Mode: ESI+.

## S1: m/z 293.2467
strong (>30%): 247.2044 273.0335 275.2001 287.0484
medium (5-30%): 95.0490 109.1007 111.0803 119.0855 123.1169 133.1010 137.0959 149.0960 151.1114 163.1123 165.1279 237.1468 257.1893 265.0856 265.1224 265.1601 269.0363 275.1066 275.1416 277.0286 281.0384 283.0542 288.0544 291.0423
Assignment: Best ion formula, uncertain: C19H33O2+. Eluted at 9.0 min.

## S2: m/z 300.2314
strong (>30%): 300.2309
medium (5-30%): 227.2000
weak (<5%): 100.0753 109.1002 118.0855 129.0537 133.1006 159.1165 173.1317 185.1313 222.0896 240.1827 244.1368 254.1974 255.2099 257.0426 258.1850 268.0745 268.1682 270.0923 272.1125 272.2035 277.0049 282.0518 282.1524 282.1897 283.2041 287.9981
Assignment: Mass differences fit NH3 to 283.2041, C3H6 to 258.1850, CH3NO to 255.2099. By mass alone: 173.1317 C13H17+, 159.1165 C12H15+, 133.1006 C10H13+, 100.0753 C5H10NO+. Formula: undetermined. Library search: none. Eluted at 9.4 min.

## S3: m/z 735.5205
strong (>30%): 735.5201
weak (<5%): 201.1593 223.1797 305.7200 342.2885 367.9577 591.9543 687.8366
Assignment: Best ion formula, uncertain: C37H76NaO12+. This ion alone may not settle the call. Eluted at 10.5 min.

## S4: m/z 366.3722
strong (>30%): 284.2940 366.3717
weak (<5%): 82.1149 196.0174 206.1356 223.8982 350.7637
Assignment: Best ion formula, uncertain: C24H48NO+. Confidence 0.84. Eluted at 12.0 min.
Ranked candidates for C24H47NO [M+H]+: N-cyclohexyloctadecanamide, CCCCCCCCCCCCCCCCCC(=O)NC1CCCCC1, p=11% | something else, p=89%
Fragment ions: 284.2940 C18H38NO+ | 366.3717 C24H48NO+ precursor

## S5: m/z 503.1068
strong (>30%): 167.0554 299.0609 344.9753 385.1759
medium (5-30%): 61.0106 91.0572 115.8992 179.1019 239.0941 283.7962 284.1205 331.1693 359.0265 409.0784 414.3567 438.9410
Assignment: Reads as siloxane background ion. A better scan would help confirm this. Confidence 0.93. Eluted at 12.7 min.

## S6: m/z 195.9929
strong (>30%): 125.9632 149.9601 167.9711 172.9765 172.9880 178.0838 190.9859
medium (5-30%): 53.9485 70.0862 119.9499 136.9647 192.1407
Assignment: Reads as inorganic or metal-containing ion. Confidence 0.80. Eluted at 14.3 min.

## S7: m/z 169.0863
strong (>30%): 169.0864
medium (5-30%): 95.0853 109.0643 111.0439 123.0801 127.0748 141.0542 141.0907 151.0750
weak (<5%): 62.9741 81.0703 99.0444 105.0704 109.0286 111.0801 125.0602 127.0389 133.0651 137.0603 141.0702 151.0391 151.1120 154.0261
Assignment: Mass differences fit H2O to 151.0750, C2H4 to 141.0542, C2H2O to 127.0748, CH2O2 to 123.0801. By mass alone: 151.0750 C9H11O2+, 141.0907 C8H13O2+, 141.0542 C7H9O3+, 127.0748 C7H11O2+, 127.0389 C6H7O3+, 123.0801 C8H11O+, 111.0801 C7H11O+, 111.0439 C6H7O2+, 109.0643 C7H9O+, 95.0853 C7H11+. Formula: undetermined. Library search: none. Eluted at 15.0 min.

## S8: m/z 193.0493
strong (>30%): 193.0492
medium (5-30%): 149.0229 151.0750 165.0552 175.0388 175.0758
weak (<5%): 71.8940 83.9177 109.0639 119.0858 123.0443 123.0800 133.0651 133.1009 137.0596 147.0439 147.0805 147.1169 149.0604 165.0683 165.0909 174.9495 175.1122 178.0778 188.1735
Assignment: The ion is C10H9O4+. Eluted at 15.7 min.

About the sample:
Source given for the study: environmental samples
MS platform: LTQ Orbitrap Elite
Latitude and longitude as deposited: 32.54 N, 117.12 W
Method: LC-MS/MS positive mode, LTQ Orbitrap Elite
Setting: coastal air
Site: Border Field
Material: aerosol
Project: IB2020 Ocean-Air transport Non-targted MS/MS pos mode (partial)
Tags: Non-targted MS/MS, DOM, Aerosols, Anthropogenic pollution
